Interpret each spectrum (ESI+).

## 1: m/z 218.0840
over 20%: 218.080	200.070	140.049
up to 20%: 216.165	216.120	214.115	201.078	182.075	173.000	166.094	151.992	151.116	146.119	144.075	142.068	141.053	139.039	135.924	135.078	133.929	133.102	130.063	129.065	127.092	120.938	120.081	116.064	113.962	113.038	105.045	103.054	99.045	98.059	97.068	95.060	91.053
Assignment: Ion C12H12NO3+, likely [M+H]+ of C12H11NO3; structure open. tR 220 s.
Assigned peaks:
  91.053 = C7H7+
  98.059 = C5H8NO+
  99.045 = C5H7O2+
  103.054 = C8H7+
  113.038 = C9H5+
  120.081 = C8H10N+ loss of C4H2O3
  139.039 = C7H7O3+ loss of C5H5N
  140.049 = C10H6N+ loss of C2H6O3
  200.070 = C12H10NO2+ loss of H2O
  201.078 = C12H11NO2+•
  218.080 = precursor

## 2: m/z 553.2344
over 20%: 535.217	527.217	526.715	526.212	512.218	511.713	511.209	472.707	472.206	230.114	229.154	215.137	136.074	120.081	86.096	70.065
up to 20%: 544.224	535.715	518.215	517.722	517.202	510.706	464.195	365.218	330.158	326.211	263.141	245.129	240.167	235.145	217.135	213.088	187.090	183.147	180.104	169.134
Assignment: Neutral losses: H2O to 535.217. Fragments with one fitting formula: 120.081 C8H10N+, 86.096 C5H12N+, 70.065 C4H8N+. Often a marker: 120.081 (phenylalanine immonium), 86.096 (leucine or isoleucine immonium), 70.065 (proline immonium); isomers are possible. Formula: undetermined. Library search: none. tR 223 s.

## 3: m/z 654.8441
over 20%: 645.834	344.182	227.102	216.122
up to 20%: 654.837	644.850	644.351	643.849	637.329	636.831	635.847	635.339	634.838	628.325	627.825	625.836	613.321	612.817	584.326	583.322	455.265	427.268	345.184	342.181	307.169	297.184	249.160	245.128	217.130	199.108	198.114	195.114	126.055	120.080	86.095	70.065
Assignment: Neutral losses: HCN to 627.825. Fragments with one fitting formula: 126.055 C6H8NO2+, 120.080 C8H10N+, 86.095 C5H12N+, 70.065 C4H8N+. Often a marker: 70.065 (proline immonium); isomers are possible. Formula: undetermined. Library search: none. tR 224 s.

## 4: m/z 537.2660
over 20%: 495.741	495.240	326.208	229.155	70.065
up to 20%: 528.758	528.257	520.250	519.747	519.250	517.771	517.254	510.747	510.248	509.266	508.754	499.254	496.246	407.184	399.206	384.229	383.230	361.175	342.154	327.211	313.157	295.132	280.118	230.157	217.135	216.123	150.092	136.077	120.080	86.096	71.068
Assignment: Neutral losses: H2O to 519.250, HCN to 510.248. Fragments with one fitting formula: 150.092 C9H12NO+, 120.080 C8H10N+, 86.096 C5H12N+, 70.065 C4H8N+. Often a marker: 70.065 (proline immonium); isomers are possible. Formula: undetermined. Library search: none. tR 226 s.

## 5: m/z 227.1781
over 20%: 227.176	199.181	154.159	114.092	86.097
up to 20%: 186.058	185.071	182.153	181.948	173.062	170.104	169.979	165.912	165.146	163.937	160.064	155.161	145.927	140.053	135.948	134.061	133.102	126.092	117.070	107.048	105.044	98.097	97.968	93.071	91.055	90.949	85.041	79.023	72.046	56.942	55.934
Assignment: Ion C12H23N2O2+, likely [M+H]+ of C12H22N2O2; structure open. Likely class: Carboxylic acids and derivatives. tR 227 s.
Structure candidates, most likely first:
  31% Cyclo(L-leucyl-leucyl), CC(C)CC1NC(=O)C(CC(C)C)NC1=O as [M+H]+
  7% Cyclo-(Leu-Ile), CCC(C)C1N=C(O)C(CC(C)C)N=C1O as [M+H]+
  5% Leucylleucine, CC(C)CC(N)C(=O)NC(CC(C)C)C(=O)O as [M+H-H2O]+
  57% not listed
Assigned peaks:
  86.097 = C5H12N+
  91.055 = C7H7+
  93.071 = C7H9+
  98.097 = C6H12N+
  105.044 = C6H5N2+
  114.092 = C6H12NO+
  117.070 = C9H9+
  126.092 = C7H12NO+
  133.102 = C10H13+ loss of C2H10N2O2
  154.159 = C10H20N+ loss of C2H3NO2
  182.153 = C11H20NO+ loss of CH3NO
  199.181 = C11H23N2O+ loss of CO
  227.176 = precursor

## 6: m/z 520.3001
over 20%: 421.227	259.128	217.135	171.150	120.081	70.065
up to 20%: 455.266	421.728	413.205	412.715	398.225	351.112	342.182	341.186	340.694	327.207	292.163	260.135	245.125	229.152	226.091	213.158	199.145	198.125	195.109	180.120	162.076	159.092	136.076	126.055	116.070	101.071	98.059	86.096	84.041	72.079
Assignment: Fragments with one fitting formula: 171.150 C9H19N2O+, 126.055 C6H8NO2+, 120.081 C8H10N+, 116.070 C5H10NO2+, 101.071 C4H9N2O+, 86.096 C5H12N+, 70.065 C4H8N+. Often a marker: 120.081 (phenylalanine immonium), 86.096 (leucine or isoleucine immonium), 70.065 (proline immonium); isomers are possible. Formula: undetermined. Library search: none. tR 227 s.

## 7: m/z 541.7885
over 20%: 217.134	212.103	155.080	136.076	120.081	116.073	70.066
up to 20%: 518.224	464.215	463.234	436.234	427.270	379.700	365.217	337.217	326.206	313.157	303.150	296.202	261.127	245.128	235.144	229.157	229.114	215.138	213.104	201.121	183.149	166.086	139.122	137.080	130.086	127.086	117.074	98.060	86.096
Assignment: Fragments with one fitting formula: 136.076 C8H10NO+, 120.081 C8H10N+, 86.096 C5H12N+, 70.066 C4H8N+. Often a marker: 136.076 (tyrosine immonium), 120.081 (phenylalanine immonium), 70.066 (proline immonium); isomers are possible. Formula: undetermined. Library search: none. tR 228 s.

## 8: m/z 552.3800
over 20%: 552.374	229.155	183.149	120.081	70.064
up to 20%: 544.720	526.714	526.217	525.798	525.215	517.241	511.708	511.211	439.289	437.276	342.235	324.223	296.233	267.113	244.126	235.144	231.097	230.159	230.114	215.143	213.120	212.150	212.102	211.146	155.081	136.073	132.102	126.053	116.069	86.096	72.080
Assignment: Ion C28H50N5O6+, likely [M+H]+ of C28H49N5O6; structure open. tR 228 s.
Structure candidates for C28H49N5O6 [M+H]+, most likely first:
  15% CCC(C)C(N)C(=O)N1CCCC1C(=O)NC(C(=O)N1CCCC1C(=O)NC(C(=O)O)C(C)CC)C(C)CC (in silico)
  7% CC(C)CC(N)C(=O)N1CCCC1C(=O)NC(CC(C)C)C(=O)N1CCCC1C(=O)NC(CC(C)C)C(=O)O
  78% not listed
Assigned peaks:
  70.064 = C4H8N+
  72.080 = C4H10N+
  86.096 = C5H12N+
  120.081 = C8H10N+
  126.053 = C4H6N4O+•
  132.102 = C6H14NO2+
  155.081 = C7H11N2O2+
  183.149 = C10H19N2O+
  212.102 = C9H14N3O3+
  213.120 = C5H17N4O5+
  215.143 = C15H19O+
  229.155 = C11H21N2O3+
  230.114 = C9H16N3O4+
  231.097 = C9H15N2O5+
  235.144 = C13H19N2O2+
  244.126 = C5H18N5O6+
  267.113 = C16H15N2O2+
  296.233 = C16H30N3O2+
  324.223 = C12H30N5O5+
  342.235 = C12H32N5O6+
  437.276 = C22H37N4O5+
  439.289 = C22H39N4O5+
  552.374 = precursor

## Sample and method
Instrument: Xevo G2 Q-Tof
Run type: medium control
Title: Stachybotrys at
MassIVE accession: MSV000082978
